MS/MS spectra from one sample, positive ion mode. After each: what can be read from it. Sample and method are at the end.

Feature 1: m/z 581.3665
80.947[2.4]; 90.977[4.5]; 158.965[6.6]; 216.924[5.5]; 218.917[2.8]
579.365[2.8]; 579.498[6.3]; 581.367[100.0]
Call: The ion is C30H54NaO9+. Another ion of the same compound would help confirm this. Retention 685 s.

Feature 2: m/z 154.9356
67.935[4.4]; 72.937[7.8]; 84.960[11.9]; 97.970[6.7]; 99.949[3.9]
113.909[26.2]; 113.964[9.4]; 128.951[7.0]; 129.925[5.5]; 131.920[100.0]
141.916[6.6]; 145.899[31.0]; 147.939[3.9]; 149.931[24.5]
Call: Reads as inorganic or metal-containing ion. Confidence 0.80. Retention 737 s.

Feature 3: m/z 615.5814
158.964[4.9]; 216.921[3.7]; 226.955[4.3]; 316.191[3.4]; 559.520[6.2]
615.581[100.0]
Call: Reads as inorganic or metal-containing ion. Confidence 0.80. Retention 694 s.

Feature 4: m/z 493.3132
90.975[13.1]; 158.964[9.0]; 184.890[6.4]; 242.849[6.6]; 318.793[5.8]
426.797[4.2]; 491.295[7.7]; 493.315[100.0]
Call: Tentative composition C26H46NaO7+. Another ion of the same compound would help confirm this. Retention 724 s.

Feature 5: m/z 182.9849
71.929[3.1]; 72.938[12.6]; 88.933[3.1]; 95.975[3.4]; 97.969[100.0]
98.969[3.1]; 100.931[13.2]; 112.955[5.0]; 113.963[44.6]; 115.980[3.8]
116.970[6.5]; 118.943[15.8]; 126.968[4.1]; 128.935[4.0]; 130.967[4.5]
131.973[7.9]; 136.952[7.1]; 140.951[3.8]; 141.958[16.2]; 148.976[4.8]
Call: Reads as inorganic or metal-containing ion. Confidence 0.80. Retention 739 s.

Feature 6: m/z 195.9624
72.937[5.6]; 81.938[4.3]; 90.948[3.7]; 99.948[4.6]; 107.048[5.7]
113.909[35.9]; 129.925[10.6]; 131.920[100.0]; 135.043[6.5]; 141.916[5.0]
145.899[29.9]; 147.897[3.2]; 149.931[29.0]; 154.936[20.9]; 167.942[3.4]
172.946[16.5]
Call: Reads as inorganic or metal-containing ion. Confidence 0.80. Retention 740 s.

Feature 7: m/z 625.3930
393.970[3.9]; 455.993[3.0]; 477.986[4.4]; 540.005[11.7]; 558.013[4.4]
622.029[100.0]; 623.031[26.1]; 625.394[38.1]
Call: The ion is C32H58NaO10+. Another ion of the same compound would help confirm this. Some main peaks are unassigned, so the spectrum may be mixed. Retention 697 s.

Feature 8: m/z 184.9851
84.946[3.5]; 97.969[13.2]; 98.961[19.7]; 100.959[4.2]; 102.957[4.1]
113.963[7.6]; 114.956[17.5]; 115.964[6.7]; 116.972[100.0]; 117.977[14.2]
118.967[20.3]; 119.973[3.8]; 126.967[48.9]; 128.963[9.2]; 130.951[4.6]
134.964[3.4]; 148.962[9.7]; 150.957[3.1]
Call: Reads as inorganic or metal-containing ion. Confidence 0.80. Retention 733 s.

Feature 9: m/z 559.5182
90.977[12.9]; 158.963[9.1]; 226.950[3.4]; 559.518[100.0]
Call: Reads as inorganic or metal-containing ion. This scan alone may not settle the call. Confidence 0.78. Retention 709 s.

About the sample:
Source: Homo sapiens
Mass spectrometer: maXis
Preparation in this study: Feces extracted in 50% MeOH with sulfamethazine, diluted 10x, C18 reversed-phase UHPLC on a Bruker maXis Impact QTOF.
Sample: material: feces; clinical group: HIV infection with opioid and methamphetamine addiction; method: C18 RP-UHPLC, Bruker maXis Impact; treatment: with buffer; extract: 50% methanol
Study: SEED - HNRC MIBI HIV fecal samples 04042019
